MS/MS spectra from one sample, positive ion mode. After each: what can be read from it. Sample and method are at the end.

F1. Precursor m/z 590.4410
[74.0058,4]
[95.0850,5] = C7H11+
[109.0647,4] = C7H9O+
[139.1118,7] = C9H15O+
[142.9008,4]
[165.1271,5] = C11H17O+
[182.1543,4]
[200.1633,25] = C11H22NO2+
[207.1360,4] = C13H19O2+
[209.1333,4]
[217.0848,4]
[230.1747,10] = C12H24NO3+
[256.1902,5] = C14H26NO3+
[274.2000,100] = C14H28NO4+
[277.2901,4]
[295.9752,4]
[374.0481,5]
[407.2804,4]
[416.3150,7] = C26H42NO3+
[464.5143,4]
[468.5103,7]
[554.4193,18] = C35H56NO4+ loss of 2 H2O
-> Ion formula probably C35H60NO6+. It comes off at 7.3 min.

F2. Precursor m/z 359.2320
[107.0848,6] = C8H11+
[122.0959,8] = C8H12N+
[133.1006,13] = C10H13+
[135.0797,13] = C9H11O+
[149.0955,18] = C10H13O+
[161.0953,17] = C11H13O+
[164.1062,17] = C10H14NO+
[176.1062,9] = C11H14NO+
[178.1219,9] = C11H16NO+
[196.1324,15] = C11H18NO2+
[205.1328,81] = C12H17N2O+
[251.1392,10]
[267.1367,7] = C18H19O2+ loss of C3H12N2O
[285.1480,7] = C18H21O3+ loss of C3H10N2
[295.1320,10]
[299.1276,8]
[313.1429,18]
[313.1789,7] = C20H25O3+ loss of CH6N2
[341.1390,15]
[341.1752,8]
[341.2195,6] = C21H29N2O2+ loss of H2O
[359.2314,100] = C21H31N2O3+ precursor
-> Ion formula probably C21H31N2O3+. This scan alone may not settle the call. It comes off at 4.7 min.

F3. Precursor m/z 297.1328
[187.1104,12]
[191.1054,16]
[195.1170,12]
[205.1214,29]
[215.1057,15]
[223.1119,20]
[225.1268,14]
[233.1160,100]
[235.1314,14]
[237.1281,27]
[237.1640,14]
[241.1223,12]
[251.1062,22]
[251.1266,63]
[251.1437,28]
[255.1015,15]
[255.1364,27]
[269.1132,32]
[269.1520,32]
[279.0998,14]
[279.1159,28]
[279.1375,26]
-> C15H21O6+; most likely C15H20O6 as [M+H]+. No structure assigned. It comes off at 4.6 min.

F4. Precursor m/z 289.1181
[173.0945,1]
[189.0889,1]
[201.0905,1] = C13H13O2+ loss of C2H4N2O2
[201.1259,1]
[215.0686,1]
[215.1025,1]
[229.0856,1] = C14H13O3+ loss of CH4N2O
[229.1212,1]
[243.0636,1]
[243.1013,2]
[243.1371,1]
[244.0973,2]
[245.1285,5]
[247.1061,1]
[257.0548,1]
[257.0908,1]
[261.1216,2] = C14H17N2O3+ loss of CO
[271.0689,1]
[271.1059,23] = C15H15N2O3+ loss of H2O
[271.1457,4]
[272.0906,1] = C15H14NO4+ loss of NH3
[289.1171,100] = C15H17N2O4+ precursor
-> C15H17N2O4+; most likely C15H16N2O4 as [M+H]+. No structure assigned. It comes off at 2.8 min.

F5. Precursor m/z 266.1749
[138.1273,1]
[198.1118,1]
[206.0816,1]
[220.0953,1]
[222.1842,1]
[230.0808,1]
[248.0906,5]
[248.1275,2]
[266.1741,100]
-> Ion formula probably C15H24NO3+. This scan alone may not settle the call. It comes off at 0.7 min.

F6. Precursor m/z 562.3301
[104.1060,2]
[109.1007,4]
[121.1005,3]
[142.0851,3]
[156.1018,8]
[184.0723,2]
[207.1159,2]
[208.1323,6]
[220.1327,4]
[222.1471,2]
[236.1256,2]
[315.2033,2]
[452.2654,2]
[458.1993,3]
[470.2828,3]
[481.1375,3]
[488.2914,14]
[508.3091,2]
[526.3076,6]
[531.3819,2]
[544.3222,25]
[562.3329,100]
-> Precursor loses 2 H2O to 526.3076. Low-mass fragments fit 156.1018 C8H14NO2+, 121.1005 C9H13+, 109.1007 C8H13+, 104.1060 C5H14NO+. It comes off at 6.7 min.

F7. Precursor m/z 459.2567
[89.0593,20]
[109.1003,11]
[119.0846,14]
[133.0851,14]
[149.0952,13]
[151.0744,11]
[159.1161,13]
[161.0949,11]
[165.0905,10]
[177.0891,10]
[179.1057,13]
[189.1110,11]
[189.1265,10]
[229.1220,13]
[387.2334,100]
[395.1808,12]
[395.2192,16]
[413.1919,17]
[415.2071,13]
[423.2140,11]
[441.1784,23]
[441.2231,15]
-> Low-mass fragments fit 165.0905 C10H13O2+, 159.1161 C12H15+, 149.0952 C10H13O+, 133.0851 C6H13O3+, 119.0846 C9H11+, 109.1003 C8H13+, 89.0593 C4H9O2+. Commonly read as 89.0593 (polyethylene glycol unit), though other structures fit. It comes off at 6.8 min.

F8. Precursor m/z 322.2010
[93.0697,2] = C7H9+
[121.0635,2] = C8H9O+
[124.0754,1] = C7H10NO+
[136.1232,3]
[151.0739,2] = C9H11O2+
[195.1243,3] = C11H17NO2+•
[220.1311,2]
[229.1560,1]
[238.1426,2] = C13H20NO3+ loss of C5H8O
[258.1540,1]
[262.1443,2]
[264.1259,1]
[276.1628,4]
[286.1476,2]
[286.1791,3] = C18H24NO2+ loss of 2 H2O
[290.1039,1]
[290.1388,2]
[304.1562,8]
[304.1887,22] = C18H26NO3+ loss of H2O
[304.2210,2]
[305.1360,4]
[322.1986,100] = C18H28NO4+ precursor
-> Ion formula probably C18H28NO4+. It comes off at 6.3 min.

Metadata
Source given for the study: environmental samples
Instrument: LTQ Orbitrap Elite
Material: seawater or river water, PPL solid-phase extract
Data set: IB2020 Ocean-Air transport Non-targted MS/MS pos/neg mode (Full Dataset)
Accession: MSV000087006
